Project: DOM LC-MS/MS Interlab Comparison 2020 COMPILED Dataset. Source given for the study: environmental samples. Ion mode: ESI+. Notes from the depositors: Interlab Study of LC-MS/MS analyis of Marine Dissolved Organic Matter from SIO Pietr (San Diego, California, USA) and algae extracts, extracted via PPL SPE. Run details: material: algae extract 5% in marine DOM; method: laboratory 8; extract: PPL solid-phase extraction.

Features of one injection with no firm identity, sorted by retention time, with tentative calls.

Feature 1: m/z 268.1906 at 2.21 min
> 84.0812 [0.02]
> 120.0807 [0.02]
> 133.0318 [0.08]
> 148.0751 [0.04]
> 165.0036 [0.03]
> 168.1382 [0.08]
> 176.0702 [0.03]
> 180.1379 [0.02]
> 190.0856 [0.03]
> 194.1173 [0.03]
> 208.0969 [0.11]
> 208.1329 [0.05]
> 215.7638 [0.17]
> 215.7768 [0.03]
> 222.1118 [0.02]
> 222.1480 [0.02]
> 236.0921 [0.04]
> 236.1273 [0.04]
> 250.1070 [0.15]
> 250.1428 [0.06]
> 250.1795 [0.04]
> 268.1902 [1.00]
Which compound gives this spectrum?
Ion C15H26NO3+, likely [M+H]+ of C15H25NO3; structure open.

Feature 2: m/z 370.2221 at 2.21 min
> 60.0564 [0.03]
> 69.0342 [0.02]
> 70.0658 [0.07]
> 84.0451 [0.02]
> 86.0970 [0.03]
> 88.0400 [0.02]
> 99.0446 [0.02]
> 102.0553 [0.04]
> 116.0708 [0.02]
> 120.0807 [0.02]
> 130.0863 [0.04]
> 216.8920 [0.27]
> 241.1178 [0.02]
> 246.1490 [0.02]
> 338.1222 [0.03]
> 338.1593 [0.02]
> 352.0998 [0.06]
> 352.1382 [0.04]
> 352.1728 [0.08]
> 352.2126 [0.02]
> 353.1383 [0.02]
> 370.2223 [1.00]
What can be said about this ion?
Fragments with one fitting formula: 130.0863 C6H12NO2+, 120.0807 C8H10N+, 116.0708 C5H10NO2+, 102.0553 C4H8NO2+, 99.0446 C5H7O2+, 88.0400 C3H6NO2+, 86.0970 C5H12N+. No formula scored well. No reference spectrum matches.

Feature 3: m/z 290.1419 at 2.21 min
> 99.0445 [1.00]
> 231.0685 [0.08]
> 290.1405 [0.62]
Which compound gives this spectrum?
Ranked ion formulas (unconfirmed): C13H24NO4S+ (82% of fragment height). Top candidate: [M+H]+ of C13H23NO4S. If C13H24NO4S+: main product ions: 231.0685 C10H15O4S+, 99.0445 C5H7O2+. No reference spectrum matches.

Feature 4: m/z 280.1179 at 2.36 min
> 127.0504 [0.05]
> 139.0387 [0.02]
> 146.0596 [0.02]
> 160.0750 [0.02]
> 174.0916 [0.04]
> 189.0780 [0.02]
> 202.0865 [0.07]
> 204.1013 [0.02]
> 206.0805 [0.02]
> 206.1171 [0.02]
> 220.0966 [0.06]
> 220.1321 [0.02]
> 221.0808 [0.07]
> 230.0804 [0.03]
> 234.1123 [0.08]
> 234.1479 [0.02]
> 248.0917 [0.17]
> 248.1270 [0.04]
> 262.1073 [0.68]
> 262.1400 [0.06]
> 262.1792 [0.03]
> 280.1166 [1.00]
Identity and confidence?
Neutral losses: H2O to 262.1073, CH4O to 248.0917, CH2O2 to 234.1123. Ranked ion formulas (unconfirmed): C14H18NO5+ (53% of fragment height). Top candidate: [M+H]+ of C14H17NO5. If C14H18NO5+: fragment formulas: 262.1073 C14H16NO4+, 248.0917 C13H14NO4+, 234.1123 C13H16NO3+, 221.0808 C12H13O4+, 220.0966 C12H14NO3+, 202.0865 C12H12NO2+, 174.0916 C11H12NO+. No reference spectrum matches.

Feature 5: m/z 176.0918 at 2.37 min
> 84.0450 [0.17] = C4H6NO+
> 97.0081 [0.15]
> 98.0604 [0.03]
> 99.0444 [0.05] = C5H7O2+
> 102.0554 [0.95] = C4H8NO2+
> 104.0710 [0.07] = C4H10NO2+
> 106.9923 [0.31]
> 112.1125 [0.08]
> 113.0601 [0.06] = C6H9O2+
> 116.0709 [0.33] = C5H10NO2+
> 125.0027 [1.00]
> 130.0081 [0.05]
> 130.0653 [0.03]
> 130.0864 [0.47] = C6H12NO2+
> 130.1227 [0.05]
> 144.0655 [0.23] = C6H10NO3+
> 148.0186 [0.08]
> 148.0761 [0.05]
> 158.0029 [0.34]
> 158.0811 [0.04]
> 159.0652 [0.17] = C7H11O4+
> 176.0917 [0.52] = precursor
Which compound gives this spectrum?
Ion C7H14NO4+, likely [M+H]+ of C7H13NO4; structure open. Class: Carboxylic acids and derivatives. Confidence 0.89.
Chance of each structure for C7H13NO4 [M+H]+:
dimethyl 2-aminopentanedioate, COC(=O)CCC(N)C(=O)OC: 0.24
Poly(gamma-ethyl L-glutamate), CCOC(=O)CCC(N)C(=O)O: 0.04
something else: 0.72

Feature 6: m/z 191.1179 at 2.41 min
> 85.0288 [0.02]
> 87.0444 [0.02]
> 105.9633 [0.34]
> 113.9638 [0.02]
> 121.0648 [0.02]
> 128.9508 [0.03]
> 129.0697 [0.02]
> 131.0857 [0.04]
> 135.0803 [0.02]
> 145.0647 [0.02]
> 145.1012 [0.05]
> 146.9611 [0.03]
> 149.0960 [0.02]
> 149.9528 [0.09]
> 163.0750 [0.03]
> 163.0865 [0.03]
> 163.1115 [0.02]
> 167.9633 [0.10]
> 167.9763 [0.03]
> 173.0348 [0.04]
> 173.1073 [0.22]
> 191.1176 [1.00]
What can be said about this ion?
Ion formula probably C11H15N2O+. Another ion of the same compound would help confirm this.

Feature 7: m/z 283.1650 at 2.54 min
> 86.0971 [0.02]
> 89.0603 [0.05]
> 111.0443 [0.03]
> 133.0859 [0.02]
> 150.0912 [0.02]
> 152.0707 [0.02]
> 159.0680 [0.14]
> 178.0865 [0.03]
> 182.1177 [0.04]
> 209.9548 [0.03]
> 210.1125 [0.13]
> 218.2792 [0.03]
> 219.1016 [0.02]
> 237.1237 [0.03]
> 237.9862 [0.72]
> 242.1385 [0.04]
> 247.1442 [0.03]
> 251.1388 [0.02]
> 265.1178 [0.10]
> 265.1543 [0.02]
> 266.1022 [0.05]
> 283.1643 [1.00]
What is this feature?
Ion formula probably C14H23N2O4+. Another ion of the same compound would help confirm this.

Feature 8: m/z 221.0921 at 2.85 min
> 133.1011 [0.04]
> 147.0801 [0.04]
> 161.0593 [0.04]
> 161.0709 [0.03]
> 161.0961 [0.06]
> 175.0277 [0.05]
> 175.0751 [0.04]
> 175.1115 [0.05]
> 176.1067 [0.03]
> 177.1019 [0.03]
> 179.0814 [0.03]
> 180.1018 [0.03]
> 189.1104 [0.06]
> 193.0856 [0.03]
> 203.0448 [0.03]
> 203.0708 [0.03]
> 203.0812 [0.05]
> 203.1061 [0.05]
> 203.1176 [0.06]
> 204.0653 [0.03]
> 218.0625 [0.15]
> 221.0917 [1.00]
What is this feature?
Ion formula probably C11H13N2O3+.
